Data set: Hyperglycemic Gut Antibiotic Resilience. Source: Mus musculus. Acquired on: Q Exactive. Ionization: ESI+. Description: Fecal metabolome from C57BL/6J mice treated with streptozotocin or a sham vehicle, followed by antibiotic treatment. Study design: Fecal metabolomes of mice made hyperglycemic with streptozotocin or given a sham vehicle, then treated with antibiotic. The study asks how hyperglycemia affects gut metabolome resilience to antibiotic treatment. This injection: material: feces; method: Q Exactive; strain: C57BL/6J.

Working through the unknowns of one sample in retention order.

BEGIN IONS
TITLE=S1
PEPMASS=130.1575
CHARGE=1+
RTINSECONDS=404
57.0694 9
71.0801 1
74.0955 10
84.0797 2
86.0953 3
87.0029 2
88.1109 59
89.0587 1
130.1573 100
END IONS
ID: Mass differences fit C3H6 to 88.1109, C4H8 to 74.0955. Fragments with one fitting formula: 88.1109 C5H14N+, 74.0955 C4H12N+, 57.0694 C4H9+.

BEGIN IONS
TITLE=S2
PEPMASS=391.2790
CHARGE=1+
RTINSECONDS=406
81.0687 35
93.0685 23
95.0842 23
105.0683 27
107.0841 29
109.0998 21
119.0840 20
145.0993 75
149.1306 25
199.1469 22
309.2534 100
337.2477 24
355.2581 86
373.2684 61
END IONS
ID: Mass differences fit H2O to 373.2684, 2 H2O to 355.2581, 3 H2O to 337.2477.

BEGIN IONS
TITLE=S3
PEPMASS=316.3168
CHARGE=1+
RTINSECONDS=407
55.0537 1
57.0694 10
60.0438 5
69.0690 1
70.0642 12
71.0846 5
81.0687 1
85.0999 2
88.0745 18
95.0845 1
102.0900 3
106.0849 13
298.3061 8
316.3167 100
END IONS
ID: Mass differences fit H2O to 298.3061. Fragments with one fitting formula: 88.0745 C4H10NO+, 85.0999 C6H13+, 71.0846 C5H11+, 70.0642 C4H8N+, 69.0690 C5H9+, 60.0438 C2H6NO+, 57.0694 C4H9+, 55.0537 C4H7+.

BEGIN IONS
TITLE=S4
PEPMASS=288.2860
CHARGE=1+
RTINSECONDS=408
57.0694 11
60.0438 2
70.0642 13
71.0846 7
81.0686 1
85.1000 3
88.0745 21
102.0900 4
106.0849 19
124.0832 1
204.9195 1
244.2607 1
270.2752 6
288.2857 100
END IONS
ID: Mass differences fit H2O to 270.2752. Fragments with one fitting formula: 88.0745 C4H10NO+, 85.1000 C6H13+, 71.0846 C5H11+, 70.0642 C4H8N+, 60.0438 C2H6NO+, 57.0694 C4H9+.

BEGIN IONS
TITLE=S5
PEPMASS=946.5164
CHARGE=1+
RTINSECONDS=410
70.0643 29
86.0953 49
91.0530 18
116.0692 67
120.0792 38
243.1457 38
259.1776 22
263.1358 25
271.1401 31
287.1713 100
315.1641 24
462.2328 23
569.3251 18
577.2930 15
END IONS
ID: Fragments with one fitting formula: 86.0953 C5H12N+, 70.0643 C4H8N+.

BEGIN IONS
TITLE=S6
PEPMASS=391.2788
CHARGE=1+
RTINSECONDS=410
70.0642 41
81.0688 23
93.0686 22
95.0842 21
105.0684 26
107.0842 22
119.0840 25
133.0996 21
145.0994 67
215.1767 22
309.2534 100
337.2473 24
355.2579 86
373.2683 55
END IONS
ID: Mass differences fit H2O to 373.2683, 2 H2O to 355.2579, 3 H2O to 337.2473. Fragments with one fitting formula: 70.0642 C4H8N+.

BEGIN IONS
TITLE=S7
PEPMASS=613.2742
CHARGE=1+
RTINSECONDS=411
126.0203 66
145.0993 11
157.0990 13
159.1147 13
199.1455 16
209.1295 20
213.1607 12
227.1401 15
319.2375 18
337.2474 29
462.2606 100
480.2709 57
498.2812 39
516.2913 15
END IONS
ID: Best ion formula, uncertain: C26H47N2O10S2+. What was isolated is the M+2 isotope of that ion.

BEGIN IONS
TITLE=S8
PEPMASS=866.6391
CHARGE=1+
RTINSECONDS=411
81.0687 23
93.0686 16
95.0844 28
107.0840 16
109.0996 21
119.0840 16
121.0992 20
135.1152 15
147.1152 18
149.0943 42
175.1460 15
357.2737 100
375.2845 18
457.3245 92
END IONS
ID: No annotation.

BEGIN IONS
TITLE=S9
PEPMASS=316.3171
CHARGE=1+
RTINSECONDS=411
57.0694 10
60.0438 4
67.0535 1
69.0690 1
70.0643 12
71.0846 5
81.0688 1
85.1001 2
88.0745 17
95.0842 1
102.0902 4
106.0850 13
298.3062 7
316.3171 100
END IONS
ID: Mass differences fit H2O to 298.3062. Fragments with one fitting formula: 106.0850 C4H12NO2+, 88.0745 C4H10NO+, 85.1001 C6H13+, 71.0846 C5H11+, 70.0643 C4H8N+, 60.0438 C2H6NO+, 57.0694 C4H9+.

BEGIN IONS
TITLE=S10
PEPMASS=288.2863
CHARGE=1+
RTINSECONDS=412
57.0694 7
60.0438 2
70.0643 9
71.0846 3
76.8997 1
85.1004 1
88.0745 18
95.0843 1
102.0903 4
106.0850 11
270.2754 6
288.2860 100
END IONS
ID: Mass differences fit H2O to 270.2754. Fragments with one fitting formula: 106.0850 C4H12NO2+, 88.0745 C4H10NO+, 71.0846 C5H11+, 70.0643 C4H8N+, 60.0438 C2H6NO+, 57.0694 C4H9+.

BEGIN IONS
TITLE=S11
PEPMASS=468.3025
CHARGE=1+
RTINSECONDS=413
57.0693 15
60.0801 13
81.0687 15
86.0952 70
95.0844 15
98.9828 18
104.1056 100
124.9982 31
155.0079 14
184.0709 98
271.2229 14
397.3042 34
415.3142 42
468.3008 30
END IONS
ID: Fragments with one fitting formula: 86.0952 C5H12N+, 60.0801 C3H10N+, 57.0693 C4H9+.

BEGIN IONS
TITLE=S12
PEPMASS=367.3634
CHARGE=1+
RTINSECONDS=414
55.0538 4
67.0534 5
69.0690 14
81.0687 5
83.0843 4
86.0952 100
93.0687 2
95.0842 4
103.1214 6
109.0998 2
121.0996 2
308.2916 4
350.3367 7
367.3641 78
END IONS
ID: Fragments with one fitting formula: 86.0952 C5H12N+, 69.0690 C5H9+.

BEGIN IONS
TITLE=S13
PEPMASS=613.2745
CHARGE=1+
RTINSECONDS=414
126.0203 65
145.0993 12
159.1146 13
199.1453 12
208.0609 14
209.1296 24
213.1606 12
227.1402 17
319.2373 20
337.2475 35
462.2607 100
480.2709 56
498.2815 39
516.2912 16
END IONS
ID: Best ion formula, uncertain: C26H47N2O10S2+. What was isolated is the M+2 isotope of that ion.

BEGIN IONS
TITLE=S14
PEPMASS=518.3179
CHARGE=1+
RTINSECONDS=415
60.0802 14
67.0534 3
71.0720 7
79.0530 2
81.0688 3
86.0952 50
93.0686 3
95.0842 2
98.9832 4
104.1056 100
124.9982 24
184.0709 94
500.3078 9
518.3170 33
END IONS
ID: Fragments with one fitting formula: 86.0952 C5H12N+, 60.0802 C3H10N+.

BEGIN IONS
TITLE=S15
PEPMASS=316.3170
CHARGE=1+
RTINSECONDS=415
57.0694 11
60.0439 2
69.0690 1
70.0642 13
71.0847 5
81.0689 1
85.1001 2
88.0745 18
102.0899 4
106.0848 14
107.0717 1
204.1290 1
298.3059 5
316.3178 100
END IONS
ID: Mass differences fit H2O to 298.3059. Fragments with one fitting formula: 88.0745 C4H10NO+, 85.1001 C6H13+, 71.0847 C5H11+, 70.0642 C4H8N+, 69.0690 C5H9+, 60.0439 C2H6NO+, 57.0694 C4H9+.

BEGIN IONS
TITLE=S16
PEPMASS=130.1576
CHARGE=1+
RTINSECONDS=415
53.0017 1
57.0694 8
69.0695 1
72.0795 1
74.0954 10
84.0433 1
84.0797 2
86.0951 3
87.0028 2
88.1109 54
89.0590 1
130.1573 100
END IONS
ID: Mass differences fit C3H6 to 88.1109, C4H8 to 74.0954. Fragments with one fitting formula: 88.1109 C5H14N+, 86.0951 C5H12N+, 74.0954 C4H12N+, 57.0694 C4H9+.

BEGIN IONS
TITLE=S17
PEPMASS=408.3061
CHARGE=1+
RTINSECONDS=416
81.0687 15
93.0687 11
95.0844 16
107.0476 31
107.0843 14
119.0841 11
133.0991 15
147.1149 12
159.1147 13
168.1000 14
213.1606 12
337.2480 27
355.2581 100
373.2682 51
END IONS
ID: Mass differences fit H2O + NH3 to 373.2682.

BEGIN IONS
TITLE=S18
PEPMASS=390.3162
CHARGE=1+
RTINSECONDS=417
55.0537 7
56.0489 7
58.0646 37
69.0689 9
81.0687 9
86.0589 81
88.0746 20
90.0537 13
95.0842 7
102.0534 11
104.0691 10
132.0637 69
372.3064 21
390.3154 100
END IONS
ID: Mass differences fit H2O to 372.3064. Fragments with one fitting formula: 90.0537 C3H8NO2+, 88.0746 C4H10NO+, 86.0589 C4H8NO+, 69.0689 C5H9+, 58.0646 C3H8N+, 56.0489 C3H6N+, 55.0537 C4H7+.

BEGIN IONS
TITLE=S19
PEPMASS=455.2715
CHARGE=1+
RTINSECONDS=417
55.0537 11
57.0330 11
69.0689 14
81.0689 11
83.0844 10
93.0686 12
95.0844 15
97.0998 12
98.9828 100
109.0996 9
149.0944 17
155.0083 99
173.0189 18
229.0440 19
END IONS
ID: Fragments with one fitting formula: 97.0998 C7H13+, 83.0844 C6H11+, 69.0689 C5H9+, 57.0330 C3H5O+, 55.0537 C4H7+.

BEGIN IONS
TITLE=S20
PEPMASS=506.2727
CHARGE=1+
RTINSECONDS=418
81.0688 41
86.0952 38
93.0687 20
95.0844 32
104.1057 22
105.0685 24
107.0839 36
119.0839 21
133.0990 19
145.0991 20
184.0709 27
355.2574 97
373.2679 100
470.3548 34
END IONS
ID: Fragments with one fitting formula: 104.1057 C5H14NO+, 86.0952 C5H12N+.

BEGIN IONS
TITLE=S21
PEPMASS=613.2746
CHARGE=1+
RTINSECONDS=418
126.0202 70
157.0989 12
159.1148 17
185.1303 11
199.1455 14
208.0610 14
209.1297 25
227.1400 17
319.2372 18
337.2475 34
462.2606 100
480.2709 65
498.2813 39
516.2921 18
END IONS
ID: Best ion formula, uncertain: C26H47N2O10S2+. What was isolated is the M+2 isotope of that ion.

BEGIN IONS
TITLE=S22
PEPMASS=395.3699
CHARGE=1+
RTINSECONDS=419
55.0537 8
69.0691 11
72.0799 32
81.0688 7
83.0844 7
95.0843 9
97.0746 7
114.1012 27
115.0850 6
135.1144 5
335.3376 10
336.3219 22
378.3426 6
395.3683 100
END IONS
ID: Mass differences fit NH3 to 378.3426. Fragments with one fitting formula: 83.0844 C6H11+, 72.0799 C4H10N+, 69.0691 C5H9+, 55.0537 C4H7+.

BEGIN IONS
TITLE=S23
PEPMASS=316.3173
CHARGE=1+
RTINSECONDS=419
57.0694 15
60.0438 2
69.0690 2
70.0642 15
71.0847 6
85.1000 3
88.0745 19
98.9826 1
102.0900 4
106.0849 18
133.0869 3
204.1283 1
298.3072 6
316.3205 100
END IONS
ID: Mass differences fit H2O to 298.3072. Fragments with one fitting formula: 106.0849 C4H12NO2+, 88.0745 C4H10NO+, 85.1000 C6H13+, 71.0847 C5H11+, 70.0642 C4H8N+, 69.0690 C5H9+, 60.0438 C2H6NO+, 57.0694 C4H9+.

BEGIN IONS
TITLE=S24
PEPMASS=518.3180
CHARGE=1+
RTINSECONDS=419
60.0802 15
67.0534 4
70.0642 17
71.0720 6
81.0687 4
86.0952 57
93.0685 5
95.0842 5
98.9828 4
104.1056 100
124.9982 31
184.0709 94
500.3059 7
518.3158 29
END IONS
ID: Fragments with one fitting formula: 86.0952 C5H12N+, 70.0642 C4H8N+, 60.0802 C3H10N+.

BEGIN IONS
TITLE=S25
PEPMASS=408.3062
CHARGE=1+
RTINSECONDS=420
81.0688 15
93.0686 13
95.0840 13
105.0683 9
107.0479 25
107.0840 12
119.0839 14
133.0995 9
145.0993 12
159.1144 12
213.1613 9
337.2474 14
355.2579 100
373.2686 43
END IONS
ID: Mass differences fit H2O + NH3 to 373.2686.

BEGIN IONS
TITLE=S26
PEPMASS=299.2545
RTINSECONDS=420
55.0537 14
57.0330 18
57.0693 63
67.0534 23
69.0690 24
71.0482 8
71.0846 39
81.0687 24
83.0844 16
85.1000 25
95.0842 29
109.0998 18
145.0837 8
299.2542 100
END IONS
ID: Fragments with one fitting formula: 85.1000 C6H13+, 83.0844 C6H11+, 71.0846 C5H11+, 69.0690 C5H9+, 57.0693 C4H9+, 57.0330 C3H5O+, 55.0537 C4H7+.

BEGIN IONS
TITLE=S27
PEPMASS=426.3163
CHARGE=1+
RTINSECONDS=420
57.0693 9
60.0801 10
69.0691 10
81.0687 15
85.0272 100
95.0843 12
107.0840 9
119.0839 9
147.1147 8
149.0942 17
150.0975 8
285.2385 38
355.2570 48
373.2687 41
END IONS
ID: Fragments with one fitting formula: 69.0691 C5H9+, 60.0801 C3H10N+, 57.0693 C4H9+.

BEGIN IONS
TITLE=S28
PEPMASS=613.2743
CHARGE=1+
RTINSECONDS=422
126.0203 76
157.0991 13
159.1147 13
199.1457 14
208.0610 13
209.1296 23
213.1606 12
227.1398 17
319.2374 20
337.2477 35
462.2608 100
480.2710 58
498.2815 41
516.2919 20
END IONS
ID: Best ion formula, uncertain: C26H47N2O10S2+. What was isolated is the M+2 isotope of that ion.

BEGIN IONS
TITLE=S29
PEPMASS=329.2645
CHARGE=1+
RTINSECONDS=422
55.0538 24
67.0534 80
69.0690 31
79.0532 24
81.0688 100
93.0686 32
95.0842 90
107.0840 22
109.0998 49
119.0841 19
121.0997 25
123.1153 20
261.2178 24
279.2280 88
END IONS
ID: Fragments with one fitting formula: 69.0690 C5H9+, 55.0538 C4H7+.
